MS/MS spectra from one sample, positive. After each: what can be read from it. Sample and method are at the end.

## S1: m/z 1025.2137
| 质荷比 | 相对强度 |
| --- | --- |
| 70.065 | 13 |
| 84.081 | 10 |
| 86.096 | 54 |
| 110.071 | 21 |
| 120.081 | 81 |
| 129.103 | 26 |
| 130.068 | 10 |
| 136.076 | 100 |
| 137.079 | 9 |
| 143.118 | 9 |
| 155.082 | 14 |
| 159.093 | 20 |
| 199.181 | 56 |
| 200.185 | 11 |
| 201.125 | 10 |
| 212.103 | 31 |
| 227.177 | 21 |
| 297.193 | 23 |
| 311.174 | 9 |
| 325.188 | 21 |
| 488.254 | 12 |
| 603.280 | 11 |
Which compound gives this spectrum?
By mass alone: 143.118 C7H15N2O+, 120.081 C8H10N+, 110.071 C5H8N3+, 86.096 C5H12N+, 84.081 C5H10N+, 70.065 C4H8N+. Observed at 304 s.

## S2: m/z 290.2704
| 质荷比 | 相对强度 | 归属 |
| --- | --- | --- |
| 74.060 | 5 | C3H8NO+ |
| 88.075 | 12 |  |
| 110.071 | 13 |  |
| 122.082 | 7 | C4H12NO3+ |
| 242.249 | 100 | C15H32NO+ (loss of CH4O2) |
| 243.251 | 15 |  |
| 272.264 | 7 |  |
| 290.271 | 29 | C16H36NO3+ precursor |
Identity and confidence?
C16H36NO3+; most likely C16H35NO3 as [M+H]+. No structure assigned. Likely class: Organonitrogen compounds. Observed at 320 s.
Chance of each structure for C16H35NO3 [M+H]+: N,N-bis(2-hydroxyethyl)dodecan-1-amine oxide, CCCCCCCCCCCC[N+]([O-])(CCO)CCO (0.46) | not listed (0.54)

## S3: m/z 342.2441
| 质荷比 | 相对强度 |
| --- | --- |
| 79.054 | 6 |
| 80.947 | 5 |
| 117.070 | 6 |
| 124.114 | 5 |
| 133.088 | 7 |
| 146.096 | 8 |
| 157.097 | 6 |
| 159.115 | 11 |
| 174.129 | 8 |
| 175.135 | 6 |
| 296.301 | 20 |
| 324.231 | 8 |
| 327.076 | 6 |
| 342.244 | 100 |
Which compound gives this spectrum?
Tentative composition C22H32NO2+. Observed at 388 s.

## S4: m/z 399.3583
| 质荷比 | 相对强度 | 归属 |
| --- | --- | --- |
| 85.100 | 2 |  |
| 98.984 | 2 |  |
| 133.065 | 24 | C9H9O+ |
| 296.297 | 100 | C19H38NO+ |
| 297.299 | 23 |  |
| 298.306 | 3 |  |
| 341.210 | 6 |  |
| 379.316 | 4 |  |
| 380.322 | 2 |  |
Best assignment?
[M+H]+ of C23H46N2O3; probably pendecamaine, CCCCCCCCCCCCCCCC(=O)NCCC[N+](C)(C)CC(=O)[O-] or a near isomer. Likely class: Carboxylic acids and derivatives. Observed at 393 s.
Chance of each structure for C23H46N2O3 [M+H]+: pendecamaine, CCCCCCCCCCCCCCCC(=O)NCCC[N+](C)(C)CC(=O)[O-] (0.79) | not listed (0.21)

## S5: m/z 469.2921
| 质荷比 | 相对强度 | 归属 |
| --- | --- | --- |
| 83.087 | 2 |  |
| 95.083 | 3 |  |
| 98.984 | 47 | H4O4P+ |
| 155.011 | 100 | C3H8O5P+ |
| 156.015 | 7 |  |
| 173.021 | 13 | C3H10O6P+ |
| 229.046 | 6 |  |
Annotation?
A weak lead: LPG O-16:1, C22H45O8P, [M+H]+. Observed at 416 s.

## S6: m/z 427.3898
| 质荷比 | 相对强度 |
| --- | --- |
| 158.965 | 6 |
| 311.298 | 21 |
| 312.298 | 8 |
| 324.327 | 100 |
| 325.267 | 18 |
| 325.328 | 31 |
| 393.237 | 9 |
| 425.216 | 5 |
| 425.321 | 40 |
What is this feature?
Ion formula C25H51N2O3+; adduct and structure open. A better scan would help confirm this. Observed at 433 s.

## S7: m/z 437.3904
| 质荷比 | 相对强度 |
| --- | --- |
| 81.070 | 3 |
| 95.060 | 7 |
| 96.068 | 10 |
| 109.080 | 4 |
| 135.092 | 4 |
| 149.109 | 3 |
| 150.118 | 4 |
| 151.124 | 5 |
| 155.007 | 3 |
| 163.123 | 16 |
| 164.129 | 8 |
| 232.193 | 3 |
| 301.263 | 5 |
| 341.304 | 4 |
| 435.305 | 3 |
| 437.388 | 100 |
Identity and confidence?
By mass alone: 163.123 C10H15N2+, 135.092 C8H11N2+, 95.060 C5H7N2+, 81.070 C6H9+. Observed at 457 s.

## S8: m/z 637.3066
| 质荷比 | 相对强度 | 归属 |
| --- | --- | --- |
| 105.071 | 2 |  |
| 141.069 | 2 |  |
| 147.116 | 8 | C11H15+ |
| 148.119 | 2 |  |
| 239.048 | 7 | C11H12O4P+ |
| 295.115 | 4 |  |
| 337.026 | 43 |  |
| 338.032 | 6 |  |
| 393.088 | 41 | C15H23O8P2+ |
| 394.090 | 10 |  |
| 395.097 | 2 |  |
| 469.116 | 11 | C21H27O8P2+ |
| 470.118 | 3 |  |
| 525.181 | 42 | C25H35O8P2+ |
| 526.184 | 10 |  |
| 527.181 | 2 |  |
| 581.174 | 2 |  |
| 581.244 | 100 | C29H43O8P2+ (loss of C4H8) |
| 582.247 | 37 |  |
| 583.247 | 8 |  |
| 635.501 | 2 |  |
| 637.306 | 31 | C33H51O8P2+ precursor |
What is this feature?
Tentative composition C33H51O8P2+. Observed at 493 s.
Chance of each structure for C33H50O8P2 [M+H]+: CC(C)(C)c1ccc(OP2(=O)OCC3(CO2)COP(=O)(Oc2ccc(C(C)(C)C)cc2C(C)(C)C)OC3)c(C(C)(C)C)c1 (0.47) | not listed (0.53)

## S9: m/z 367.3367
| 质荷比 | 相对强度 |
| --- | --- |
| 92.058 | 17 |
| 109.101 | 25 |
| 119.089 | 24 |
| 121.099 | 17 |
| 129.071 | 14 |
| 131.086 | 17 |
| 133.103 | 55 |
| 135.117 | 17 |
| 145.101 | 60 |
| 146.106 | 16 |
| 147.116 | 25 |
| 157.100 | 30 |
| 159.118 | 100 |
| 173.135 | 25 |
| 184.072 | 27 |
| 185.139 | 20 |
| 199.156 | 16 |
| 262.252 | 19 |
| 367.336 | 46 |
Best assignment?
Ion formula C27H43+; adduct and structure open. Observed at 521 s.

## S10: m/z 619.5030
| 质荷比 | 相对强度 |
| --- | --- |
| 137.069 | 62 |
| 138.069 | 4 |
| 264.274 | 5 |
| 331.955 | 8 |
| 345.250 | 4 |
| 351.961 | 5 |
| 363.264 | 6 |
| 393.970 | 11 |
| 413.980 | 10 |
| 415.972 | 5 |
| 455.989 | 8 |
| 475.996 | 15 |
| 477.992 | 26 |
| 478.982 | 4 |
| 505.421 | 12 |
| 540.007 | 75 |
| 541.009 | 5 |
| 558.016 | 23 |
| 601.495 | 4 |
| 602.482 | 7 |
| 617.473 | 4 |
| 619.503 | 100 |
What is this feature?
Ion formula C35H68N2NaO5+; adduct and structure open. This ion alone may not settle the call. Observed at 526 s.

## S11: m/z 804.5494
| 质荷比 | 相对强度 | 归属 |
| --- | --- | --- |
| 86.096 | 9 | C5H12N+ |
| 95.086 | 2 |  |
| 123.117 | 2 |  |
| 146.982 | 97 | C2H5NaO4P+ |
| 147.986 | 3 |  |
| 164.993 | 3 |  |
| 184.074 | 7 |  |
| 263.238 | 3 |  |
| 465.238 | 7 |  |
| 502.330 | 3 |  |
| 524.310 | 2 |  |
| 599.504 | 31 |  |
| 600.506 | 13 |  |
| 601.511 | 4 |  |
| 621.485 | 97 |  |
| 622.489 | 41 |  |
| 623.492 | 9 |  |
| 745.477 | 64 | C41H71NaO8P+ (loss of C3H9N) |
| 746.482 | 31 |  |
| 747.485 | 8 |  |
| 748.485 | 2 |  |
| 804.550 | 100 | C44H80NNaO8P+ precursor |
Identity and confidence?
C44H80NNaO8P+; most likely C44H80NO8P as [M+Na]+. No structure assigned. Likely class: Glycerophospholipids. Observed at 535 s.

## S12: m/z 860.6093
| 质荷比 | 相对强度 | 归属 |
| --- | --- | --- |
| 184.073 | 21 | C9H12O4+• |
| 185.077 | 2 |  |
| 250.253 | 13 | C17H32N+ |
| 256.265 | 2 |  |
| 262.254 | 100 | C18H32N+ |
| 263.257 | 19 |  |
| 264.270 | 15 | C18H34N+ |
| 280.266 | 17 |  |
| 283.018 | 13 | C7H9NO11+• |
| 488.484 | 4 | C33H62NO+ |
| 500.482 | 16 | C34H62NO+ |
| 501.487 | 7 |  |
| 502.500 | 3 |  |
| 518.494 | 65 | C34H64NO2+ |
| 519.496 | 25 |  |
| 520.501 | 4 |  |
| 601.519 | 3 |  |
| 603.533 | 3 |  |
| 842.596 | 14 | C46H84NO12+ (loss of H2O) |
| 843.596 | 6 |  |
| 857.511 | 2 |  |
| 858.528 | 3 |  |
Annotation?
A weak lead: Hex2Cer 34:2;O2, C46H85NO13, [M+H]+. Observed at 540 s.

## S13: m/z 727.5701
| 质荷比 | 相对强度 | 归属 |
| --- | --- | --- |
| 86.096 | 10 | C5H12N+ |
| 133.086 | 11 |  |
| 146.982 | 46 | C2H5NaO4P+ |
| 177.112 | 9 |  |
| 184.073 | 85 |  |
| 233.174 | 8 |  |
| 337.275 | 44 |  |
| 338.281 | 10 |  |
| 339.292 | 39 |  |
| 363.292 | 27 |  |
| 364.293 | 14 |  |
| 365.306 | 8 |  |
| 522.527 | 11 | C34H68NO2+ |
| 544.507 | 91 |  |
| 545.507 | 33 |  |
| 546.514 | 12 |  |
| 587.535 | 12 |  |
| 589.551 | 9 |  |
| 668.500 | 100 | C36H72NNaO6P+ (loss of C3H9N) |
| 669.504 | 54 |  |
| 670.506 | 8 |  |
| 727.576 | 73 | C39H81N2NaO6P+ precursor |
Which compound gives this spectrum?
C39H81N2NaO6P+; most likely C39H81N2O6P as [M+Na]+. No structure assigned. A better scan would help confirm this. Observed at 541 s.

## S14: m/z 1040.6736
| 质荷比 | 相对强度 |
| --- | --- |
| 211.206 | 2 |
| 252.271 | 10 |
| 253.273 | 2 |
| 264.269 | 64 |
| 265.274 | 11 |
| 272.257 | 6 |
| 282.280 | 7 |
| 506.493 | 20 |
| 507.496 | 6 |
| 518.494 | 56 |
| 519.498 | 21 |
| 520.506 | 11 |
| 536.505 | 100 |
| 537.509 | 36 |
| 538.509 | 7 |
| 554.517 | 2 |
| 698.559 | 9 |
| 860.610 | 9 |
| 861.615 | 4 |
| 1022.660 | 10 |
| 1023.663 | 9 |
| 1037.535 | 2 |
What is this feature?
C52H98NO19+; most likely C52H97NO19 as [M+H]+. No structure assigned. Observed at 541 s.

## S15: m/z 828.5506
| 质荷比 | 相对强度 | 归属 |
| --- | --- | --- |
| 86.097 | 11 | C5H12N+ |
| 89.060 | 5 |  |
| 117.091 | 7 | C6H13O2+ |
| 146.983 | 49 | C2H5NaO4P+ |
| 175.133 | 7 | C9H19O3+ |
| 177.109 | 5 |  |
| 184.073 | 88 |  |
| 185.075 | 5 |  |
| 264.269 | 5 | C18H34N+ |
| 305.982 | 9 |  |
| 429.287 | 5 |  |
| 513.237 | 8 | C27H39NaO6P+ |
| 623.503 | 17 |  |
| 624.507 | 10 | C35H72NNaO4P+ |
| 645.485 | 100 |  |
| 646.490 | 49 |  |
| 647.491 | 11 |  |
| 650.639 | 9 |  |
| 769.477 | 84 | C43H71NaO8P+ (loss of C3H9N) |
| 770.483 | 37 |  |
| 771.488 | 10 |  |
| 828.552 | 82 | C46H80NNaO8P+ precursor |
Identity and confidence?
A weak lead: PC 38:6, C46H80NO8P, [M+Na]+. Observed at 567 s.

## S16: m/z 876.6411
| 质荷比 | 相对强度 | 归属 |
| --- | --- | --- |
| 184.074 | 4 |  |
| 250.257 | 2 |  |
| 252.270 | 9 | C17H34N+ |
| 253.273 | 1 |  |
| 264.270 | 100 | C18H34N+ |
| 265.273 | 22 |  |
| 266.279 | 2 |  |
| 270.279 | 3 |  |
| 278.285 | 7 | C19H36N+ |
| 282.280 | 15 | C18H36NO+ |
| 283.285 | 3 |  |
| 504.515 | 5 | C34H66NO+ |
| 516.514 | 15 | C35H66NO+ |
| 517.515 | 4 |  |
| 518.527 | 3 |  |
| 534.525 | 72 | C35H68NO2+ |
| 535.528 | 27 |  |
| 536.530 | 5 |  |
| 696.578 | 2 |  |
| 858.630 | 13 | C47H88NO12+ (loss of H2O) |
| 859.634 | 8 |  |
| 860.638 | 2 |  |
Annotation?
A weak lead: Hex2Cer 35:1;O2, C47H89NO13, [M+H]+. Observed at 581 s.

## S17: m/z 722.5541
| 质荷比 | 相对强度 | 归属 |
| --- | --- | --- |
| 184.074 | 2 |  |
| 203.180 | 1 | C15H23+ |
| 266.285 | 1 | C18H36N+ |
| 272.261 | 1 |  |
| 279.269 | 1 | C19H35O+ |
| 284.295 | 1 | C18H38NO+ |
| 285.297 | 1 |  |
| 361.274 | 5 |  |
| 362.277 | 1 |  |
| 364.262 | 2 |  |
| 538.519 | 2 | C34H68NO3+ |
| 539.522 | 6 | C38H67O+ |
| 540.527 | 1 |  |
| 556.530 | 1 | C34H70NO4+ |
| 557.533 | 2 | C38H69O2+ |
| 583.508 | 1 |  |
| 722.554 | 100 | C40H77NNaO8+ precursor |
What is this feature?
A weak lead: HexCer 34:1;O2, C40H77NO8, [M+Na]+. Observed at 586 s.

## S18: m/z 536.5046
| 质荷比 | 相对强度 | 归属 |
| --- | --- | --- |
| 82.065 | 1 |  |
| 250.253 | 10 | C17H32N+ |
| 251.257 | 2 |  |
| 256.264 | 2 |  |
| 262.254 | 100 | C18H32N+ |
| 263.257 | 21 |  |
| 264.266 | 3 |  |
| 280.264 | 14 | C18H34NO+ |
| 281.267 | 4 |  |
| 282.278 | 2 |  |
| 500.482 | 1 |  |
| 518.495 | 2 |  |
| 519.494 | 1 |  |
| 534.448 | 1 |  |
Best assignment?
A weak lead: Cer 34:2;O2, C34H65NO3, [M+H]+. Observed at 611 s.

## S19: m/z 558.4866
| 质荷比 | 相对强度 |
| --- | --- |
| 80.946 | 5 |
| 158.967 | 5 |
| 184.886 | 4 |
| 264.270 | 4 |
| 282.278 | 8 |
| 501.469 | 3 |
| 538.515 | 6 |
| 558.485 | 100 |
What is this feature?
Ion formula C34H65NNaO3+; adduct and structure open. This ion alone may not settle the call. Observed at 612 s.

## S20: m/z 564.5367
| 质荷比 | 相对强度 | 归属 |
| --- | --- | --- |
| 191.110 | 2 |  |
| 209.119 | 14 | C12H17O3+ |
| 226.217 | 2 |  |
| 237.113 | 8 |  |
| 250.254 | 4 | C17H32N+ |
| 262.254 | 100 | C18H32N+ |
| 263.257 | 23 |  |
| 264.268 | 10 | C18H34N+ |
| 265.275 | 3 |  |
| 267.265 | 5 |  |
| 280.265 | 19 | C18H34NO+ |
| 281.270 | 2 |  |
| 282.280 | 6 | C18H36NO+ |
| 284.299 | 2 |  |
| 310.314 | 3 |  |
| 546.521 | 4 |  |
| 547.522 | 3 |  |
| 561.396 | 5 |  |
| 561.522 | 4 |  |
| 562.396 | 2 |  |
| 562.478 | 5 |  |
| 562.531 | 3 |  |
Identity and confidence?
C36H70NO3+; most likely C36H69NO3 as [M+H]+. No structure assigned. Likely class: Sphingolipids. A better scan would help confirm this. Observed at 645 s.

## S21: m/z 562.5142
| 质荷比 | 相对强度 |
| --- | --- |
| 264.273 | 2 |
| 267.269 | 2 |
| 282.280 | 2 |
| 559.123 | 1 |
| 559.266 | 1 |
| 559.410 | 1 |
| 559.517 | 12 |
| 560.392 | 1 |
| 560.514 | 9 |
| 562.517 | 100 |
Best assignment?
Reads as inorganic or metal-containing ion. Observed at 656 s.

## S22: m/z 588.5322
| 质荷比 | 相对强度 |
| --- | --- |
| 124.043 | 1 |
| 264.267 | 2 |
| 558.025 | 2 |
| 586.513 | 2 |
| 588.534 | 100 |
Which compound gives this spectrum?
Ion formula C36H71NNaO3+; adduct and structure open. This ion alone may not settle the call. Observed at 683 s.

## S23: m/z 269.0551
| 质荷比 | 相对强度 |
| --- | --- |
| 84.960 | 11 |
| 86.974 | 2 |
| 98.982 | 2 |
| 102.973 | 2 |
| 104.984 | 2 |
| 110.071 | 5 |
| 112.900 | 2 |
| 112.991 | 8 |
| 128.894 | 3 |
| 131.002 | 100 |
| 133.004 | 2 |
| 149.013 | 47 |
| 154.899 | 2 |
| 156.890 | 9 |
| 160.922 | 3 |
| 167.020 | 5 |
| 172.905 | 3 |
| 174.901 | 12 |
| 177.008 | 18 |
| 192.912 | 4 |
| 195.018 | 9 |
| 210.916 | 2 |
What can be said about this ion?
Reads as metal adduct ion. Observed at 743 s.

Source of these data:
Source: Homo sapiens
Instrument: maXis
Sample: time: time point 6; material: saliva; extract: methanol
Dataset: SEED - Saliva Metabolomics
Keywords: SEED, Saliva
